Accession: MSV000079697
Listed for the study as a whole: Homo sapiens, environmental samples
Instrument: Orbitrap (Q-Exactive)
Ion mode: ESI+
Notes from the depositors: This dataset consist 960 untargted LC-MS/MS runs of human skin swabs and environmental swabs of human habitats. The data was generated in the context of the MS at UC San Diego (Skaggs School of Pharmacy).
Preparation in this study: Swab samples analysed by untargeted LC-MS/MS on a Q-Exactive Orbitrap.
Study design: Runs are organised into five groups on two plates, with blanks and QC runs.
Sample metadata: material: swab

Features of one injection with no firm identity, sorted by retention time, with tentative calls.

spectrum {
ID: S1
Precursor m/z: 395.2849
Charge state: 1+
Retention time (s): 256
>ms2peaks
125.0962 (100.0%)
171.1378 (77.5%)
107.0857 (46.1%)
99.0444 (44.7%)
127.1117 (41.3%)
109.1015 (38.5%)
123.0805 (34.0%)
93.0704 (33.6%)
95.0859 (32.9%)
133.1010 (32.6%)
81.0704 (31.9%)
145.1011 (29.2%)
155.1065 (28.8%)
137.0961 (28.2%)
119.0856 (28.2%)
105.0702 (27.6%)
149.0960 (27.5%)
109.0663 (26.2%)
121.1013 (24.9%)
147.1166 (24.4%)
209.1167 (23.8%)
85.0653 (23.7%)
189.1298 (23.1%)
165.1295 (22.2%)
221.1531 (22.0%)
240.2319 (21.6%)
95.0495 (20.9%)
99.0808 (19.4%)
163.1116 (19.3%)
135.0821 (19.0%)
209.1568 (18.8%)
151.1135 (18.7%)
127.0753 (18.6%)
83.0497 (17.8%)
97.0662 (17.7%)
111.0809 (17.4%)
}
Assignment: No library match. No confident formula. Fragments with one fitting formula: 147.1166 C11H15+, 145.1011 C11H13+, 133.1010 C10H13+, 121.1013 C9H13+, 119.0856 C9H11+, 111.0809 C7H11O+, 109.1015 C8H13+, 107.0857 C8H11+, 105.0702 C8H9+, 99.0808 C6H11O+, 99.0444 C5H7O2+, 95.0859 C7H11+, 95.0495 C6H7O+, 93.0704 C7H9+, 85.0653 C5H9O+, 83.0497 C5H7O+, 81.0704 C6H9+.

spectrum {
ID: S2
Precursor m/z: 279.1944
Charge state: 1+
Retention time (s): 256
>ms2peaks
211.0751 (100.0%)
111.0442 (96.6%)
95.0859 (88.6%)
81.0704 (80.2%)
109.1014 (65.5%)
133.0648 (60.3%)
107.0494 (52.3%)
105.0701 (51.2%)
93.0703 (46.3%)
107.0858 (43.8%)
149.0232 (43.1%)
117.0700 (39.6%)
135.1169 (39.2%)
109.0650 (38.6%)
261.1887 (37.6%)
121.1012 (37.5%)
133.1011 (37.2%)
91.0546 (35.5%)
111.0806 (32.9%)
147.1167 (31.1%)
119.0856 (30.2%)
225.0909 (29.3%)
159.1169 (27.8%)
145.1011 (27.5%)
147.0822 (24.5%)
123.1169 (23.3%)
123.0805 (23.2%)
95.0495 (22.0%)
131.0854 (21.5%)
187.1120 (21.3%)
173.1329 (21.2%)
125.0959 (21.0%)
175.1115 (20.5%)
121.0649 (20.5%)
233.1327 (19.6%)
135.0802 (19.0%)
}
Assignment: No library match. No confident formula. Fragments with one fitting formula: 173.1329 C13H17+, 159.1169 C12H15+, 147.1167 C11H15+, 145.1011 C11H13+, 135.1169 C10H15+, 133.1011 C10H13+, 131.0854 C10H11+, 123.1169 C9H15+, 121.1012 C9H13+, 119.0856 C9H11+, 117.0700 C9H9+, 111.0806 C7H11O+, 109.1014 C8H13+, 109.0650 C7H9O+, 107.0858 C8H11+, 107.0494 C7H7O+, 105.0701 C8H9+, 95.0859 C7H11+, 95.0495 C6H7O+, 93.0703 C7H9+, 91.0546 C7H7+, 81.0704 C6H9+. Possible markers: 91.0546 (benzyl or tropylium).

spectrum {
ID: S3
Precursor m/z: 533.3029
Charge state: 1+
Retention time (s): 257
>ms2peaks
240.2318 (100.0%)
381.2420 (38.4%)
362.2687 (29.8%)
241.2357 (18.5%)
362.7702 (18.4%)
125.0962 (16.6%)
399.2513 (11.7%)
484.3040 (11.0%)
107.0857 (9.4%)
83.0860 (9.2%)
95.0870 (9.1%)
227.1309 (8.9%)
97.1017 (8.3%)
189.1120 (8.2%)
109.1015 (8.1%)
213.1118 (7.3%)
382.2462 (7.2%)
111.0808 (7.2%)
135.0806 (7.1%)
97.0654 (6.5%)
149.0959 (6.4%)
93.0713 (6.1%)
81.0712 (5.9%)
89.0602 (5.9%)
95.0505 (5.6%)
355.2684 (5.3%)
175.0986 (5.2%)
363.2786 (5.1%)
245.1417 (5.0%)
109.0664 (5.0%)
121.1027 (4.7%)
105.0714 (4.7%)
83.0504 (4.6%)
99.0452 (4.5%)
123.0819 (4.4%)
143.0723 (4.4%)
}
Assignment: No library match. Ranked ion formulas (unconfirmed): C29H45N2O5S+ 0.12. Fragments with one fitting formula: 111.0808 C7H11O+, 109.1015 C8H13+, 107.0857 C8H11+, 97.1017 C7H13+, 97.0654 C6H9O+, 89.0602 C4H9O2+, 83.0860 C6H11+.

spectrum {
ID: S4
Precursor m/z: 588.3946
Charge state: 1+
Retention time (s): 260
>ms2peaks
171.1378 (100.0%) C10H19O2+
89.0602 (27.7%) C4H9O2+
133.0859 (20.1%) C6H13O3+
172.1411 (11.8%)
145.0877 (5.6%)
125.0976 (5.5%)
101.0601 (5.0%) C5H9O2+
107.0857 (4.3%) C8H11+
189.1117 (3.5%)
87.0445 (3.5%)
177.1122 (3.3%)
93.0703 (3.0%)
95.0496 (2.8%)
95.0869 (2.8%)
109.0650 (2.7%)
227.1312 (2.6%)
143.1064 (2.6%)
81.0705 (2.6%)
83.0497 (2.6%)
109.1026 (2.6%)
123.0804 (2.5%)
99.0455 (2.4%)
571.3773 (2.2%)
121.1014 (2.2%)
97.1017 (2.1%)
139.0751 (2.0%)
127.1118 (2.0%)
119.0858 (2.0%)
245.1373 (1.8%)
85.0661 (1.7%)
97.0652 (1.7%)
135.0803 (1.7%)
447.3550 (1.6%)
153.0928 (1.6%)
121.0663 (1.4%)
131.0873 (1.4%)
}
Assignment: [M+NH4]+ of C27H54O12; a weak lead is CCCCCCCC(=O)OCCOCCOCCOCCOCC(O)COCCOCCOCCOCCO or something close to it. Likely class: Glycerolipids. Confidence 0.51.
Candidates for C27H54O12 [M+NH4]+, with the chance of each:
  CCCCCCCC(=O)OCCOCCOCCOCCOCC(O)COCCOCCOCCOCCO: 0.30
  CCCCCCCC(=O)OCCOCC(O)COCCOCCOCCOCCOCCOCCOCCO (in silico): 0.03
  something else: 0.67

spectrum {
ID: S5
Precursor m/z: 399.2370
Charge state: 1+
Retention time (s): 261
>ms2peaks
109.1014 (100.0%) C8H13+
125.0961 (79.2%) C8H13O+
399.2381 (73.8%) C21H35O7+ precursor
97.1015 (60.1%) C7H13+
189.1119 (59.8%) C9H17O4+
227.1273 (41.3%) C12H19O4+
107.0858 (24.0%) C8H11+
173.1172 (23.9%) C9H17O3+
83.0860 (21.0%) C6H11+
81.0704 (16.9%) C6H9+
93.0703 (13.3%) C7H9+
95.0859 (12.9%) C7H11+
119.0856 (12.8%) C9H11+
296.2579 (12.5%)
171.1016 (11.0%) C9H15O3+
155.1064 (10.6%) C9H15O2+
111.0807 (9.7%) C7H11O+
135.0804 (9.7%) C9H11O+
79.0547 (9.6%) C6H7+
91.0546 (8.6%) C7H7+
337.0987 (8.5%)
110.1046 (8.3%)
137.0959 (7.8%) C9H13O+
153.0910 (7.6%) C9H13O2+
126.0994 (7.6%)
95.0496 (7.1%) C6H7O+
190.1151 (6.6%)
143.1065 (6.1%) C8H15O2+
97.0652 (6.1%) C6H9O+
85.0653 (5.8%) C5H9O+
228.1309 (5.6%)
121.1011 (5.4%) C9H13+
99.0443 (5.2%) C5H7O2+
240.2311 (5.1%)
149.0959 (5.0%) C10H13O+
83.0496 (4.9%) C5H7O+
}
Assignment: Likely formula C21H34O7 ([M+H]+, ion C21H35O7+). Confidence 0.72.

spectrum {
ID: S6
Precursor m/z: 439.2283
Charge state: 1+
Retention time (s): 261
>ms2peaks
439.2294 (100.0%) C21H36NaO8+ precursor
318.2787 (56.2%)
319.2820 (15.6%)
107.0858 (15.2%) C8H11+
125.0962 (14.7%) C8H13O+
109.1015 (11.4%) C8H13+
133.1012 (11.2%) C10H13+
95.0859 (10.2%) C7H11+
81.0704 (10.2%) C6H9+
93.0703 (9.5%) C7H9+
143.1065 (8.7%) C8H15O2+
211.0938 (8.7%) C9H16NaO4+
171.1402 (7.4%)
119.0857 (7.3%) C9H11+
105.0713 (7.2%)
95.0495 (7.2%) C6H7O+
97.1015 (6.7%) C7H13+
151.1116 (6.6%) C10H15O+
267.1201 (6.3%) C12H20NaO5+
109.0652 (6.0%) C7H9O+
121.1014 (5.8%) C9H13+
83.0505 (5.7%)
251.1292 (5.5%) C14H19O4+
149.0961 (5.3%) C10H13O+
99.0445 (5.1%) C5H7O2+
123.0808 (5.1%)
195.1023 (5.1%) C11H15O3+
89.0602 (5.1%) C4H9O2+
145.1013 (5.0%) C11H13+
189.1144 (4.9%)
111.0808 (4.6%) C7H11O+
85.0654 (4.4%) C5H9O+
91.0547 (4.3%) C7H7+
137.0978 (4.3%)
147.1170 (4.1%) C11H15+
131.0856 (4.0%) C10H11+
}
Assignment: Likely formula C21H36O8 ([M+Na]+, ion C21H36NaO8+). A better scan would help confirm this. Confidence 0.76.

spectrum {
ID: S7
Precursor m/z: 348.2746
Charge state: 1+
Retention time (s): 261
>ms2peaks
198.1850 (100.0%) C12H24NO+
99.0444 (26.6%) C5H7O2+
199.1883 (15.1%)
117.0548 (12.6%) C5H9O3+
95.0859 (12.3%) C7H11+
277.2156 (10.0%) C18H29O2+ loss of H9NO3
139.0752 (9.7%) C8H11O2+
123.0806 (7.2%)
111.0806 (7.0%) C7H11O+
81.0704 (7.0%) C6H9+
87.0446 (6.8%) C4H7O2+
93.0703 (6.6%) C7H9+
109.1014 (6.3%) C8H13+
119.0856 (6.1%) C9H11+
107.0857 (5.9%) C8H11+
115.0392 (5.9%) C5H7O3+
295.2263 (5.4%) C18H31O3+ loss of 2 H2O + NH3
133.1011 (4.9%) C10H13+
105.0702 (4.9%) C8H9+
97.1016 (4.3%) C7H13+
95.0495 (3.7%)
121.1011 (3.5%)
79.0547 (3.5%)
97.0652 (3.5%)
83.0859 (3.3%)
145.1011 (3.1%)
147.1165 (3.1%)
194.1388 (3.1%)
109.0653 (3.0%)
135.0804 (3.0%)
159.1169 (2.8%)
113.0597 (2.8%)
165.0907 (2.8%)
125.0960 (2.7%)
161.0958 (2.7%)
85.0650 (2.6%)
}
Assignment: Best ion formula, uncertain: C18H38NO5+. Confidence 0.78.

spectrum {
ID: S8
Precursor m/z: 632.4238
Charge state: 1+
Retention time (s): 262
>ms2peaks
171.1378 (100.0%) C10H19O2+
89.0602 (34.2%) C4H9O2+
133.0859 (27.5%) C6H13O3+
172.1437 (11.5%)
145.0860 (6.1%) C7H13O3+
177.1121 (5.3%) C8H17O4+
125.0963 (4.3%) C8H13O+
189.1118 (4.2%) C9H17O4+
227.1275 (4.2%) C12H19O4+
87.0445 (4.1%) C4H7O2+
101.0601 (3.8%)
99.0445 (2.2%)
615.4044 (2.1%)
81.0705 (2.1%)
123.0806 (2.0%)
134.0911 (1.9%)
93.0702 (1.9%)
447.3456 (1.8%)
107.0870 (1.8%)
95.0869 (1.7%)
109.1025 (1.7%)
83.0504 (1.6%)
139.0770 (1.6%)
97.1026 (1.4%)
109.0663 (1.4%)
105.0711 (1.3%)
127.1135 (1.3%)
149.0981 (1.3%)
119.0870 (1.3%)
95.0505 (1.2%)
90.0644 (1.2%)
245.1416 (1.2%)
121.1026 (1.2%)
83.0868 (1.2%)
125.0617 (1.1%)
195.1251 (1.1%)
}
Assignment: Best ion formula, uncertain: C29H62NO13+. A better scan would help confirm this. Confidence 0.59.
